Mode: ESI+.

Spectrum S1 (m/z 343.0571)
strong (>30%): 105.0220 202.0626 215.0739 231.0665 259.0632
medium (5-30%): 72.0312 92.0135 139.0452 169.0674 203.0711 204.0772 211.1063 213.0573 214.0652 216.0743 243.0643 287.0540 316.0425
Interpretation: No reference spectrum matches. Ranked ion formulas (unconfirmed): C13H15N2O7S+ (88% of fragment height). tR 1.4 min.

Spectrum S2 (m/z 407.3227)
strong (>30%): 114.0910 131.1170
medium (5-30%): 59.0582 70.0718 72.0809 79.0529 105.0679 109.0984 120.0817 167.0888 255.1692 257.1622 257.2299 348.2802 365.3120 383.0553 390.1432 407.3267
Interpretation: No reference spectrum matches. Ranked ion formulas (unconfirmed): C24H43N2O3+ (51% of fragment height). Losses from the precursor: C2H2O to 365.3120. Low-mass fragments fit 72.0809 C4H10N+. tR 1.9 min.

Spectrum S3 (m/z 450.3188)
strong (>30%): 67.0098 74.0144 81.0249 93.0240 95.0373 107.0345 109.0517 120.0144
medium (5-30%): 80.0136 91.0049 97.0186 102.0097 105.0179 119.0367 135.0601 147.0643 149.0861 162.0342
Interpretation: Best ion formula, uncertain: C26H44NO5+. tR 2.1 min.
Assigned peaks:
  80.0136 C4H2NO+
  105.0179 C3H5O4+
  107.0345 C3H7O4+
  147.0643 C6H11O4+

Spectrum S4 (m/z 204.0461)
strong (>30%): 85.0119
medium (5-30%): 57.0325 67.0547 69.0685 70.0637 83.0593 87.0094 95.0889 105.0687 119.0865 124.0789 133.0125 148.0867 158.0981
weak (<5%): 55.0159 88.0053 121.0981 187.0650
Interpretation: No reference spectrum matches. Ranked ion formulas (unconfirmed): C11H10NOS+ (50% of fragment height). If C11H10NOS+: main product ions: 105.0687 C8H9+, 85.0119 C4H5S+, 67.0547 C5H7+, 57.0325 C3H5O+. tR 1.9 min.

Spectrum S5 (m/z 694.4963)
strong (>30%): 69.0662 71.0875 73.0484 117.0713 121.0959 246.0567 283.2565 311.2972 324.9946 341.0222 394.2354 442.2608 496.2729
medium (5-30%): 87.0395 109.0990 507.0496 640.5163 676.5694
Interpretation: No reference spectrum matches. Formula: undetermined. tR 3.4 min.

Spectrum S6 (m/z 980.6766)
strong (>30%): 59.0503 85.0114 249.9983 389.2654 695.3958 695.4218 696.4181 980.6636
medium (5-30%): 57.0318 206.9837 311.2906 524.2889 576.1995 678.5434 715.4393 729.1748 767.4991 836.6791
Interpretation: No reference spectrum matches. Formula: undetermined. Low-mass fragments fit 59.0503 C3H7O+, 57.0318 C3H5O+. tR 3.7 min.

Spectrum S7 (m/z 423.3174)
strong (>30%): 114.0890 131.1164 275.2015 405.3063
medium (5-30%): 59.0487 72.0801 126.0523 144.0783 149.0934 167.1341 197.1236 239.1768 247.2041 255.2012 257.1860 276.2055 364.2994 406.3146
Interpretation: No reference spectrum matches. Formula: undetermined. Losses from the precursor: H2O to 405.3063. Low-mass fragments fit 72.0801 C4H10N+, 59.0487 C3H7O+. tR 1.7 min.

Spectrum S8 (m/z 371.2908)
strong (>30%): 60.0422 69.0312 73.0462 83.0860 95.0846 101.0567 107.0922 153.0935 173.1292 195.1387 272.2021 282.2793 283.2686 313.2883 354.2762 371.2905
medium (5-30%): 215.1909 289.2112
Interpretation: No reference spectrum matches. Formula: undetermined. Low-mass fragments fit 83.0860 C6H11+. tR 2.8 min.

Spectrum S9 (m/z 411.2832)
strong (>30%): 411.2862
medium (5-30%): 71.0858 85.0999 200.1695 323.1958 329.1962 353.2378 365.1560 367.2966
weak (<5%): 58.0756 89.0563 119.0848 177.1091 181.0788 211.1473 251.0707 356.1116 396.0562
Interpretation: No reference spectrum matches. Formula: undetermined. Losses from the precursor: CO2 to 367.2966. Low-mass fragments fit 85.0999 C6H13+, 71.0858 C5H11+. tR 2.8 min.

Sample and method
Source: Antarctic bacteria
MS platform: Agilent QTOF
Study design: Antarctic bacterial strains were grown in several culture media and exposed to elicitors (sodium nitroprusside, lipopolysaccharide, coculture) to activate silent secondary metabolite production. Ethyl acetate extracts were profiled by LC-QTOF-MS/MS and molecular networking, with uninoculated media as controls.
Run details: medium: IMA; treatment: untreated control
Title: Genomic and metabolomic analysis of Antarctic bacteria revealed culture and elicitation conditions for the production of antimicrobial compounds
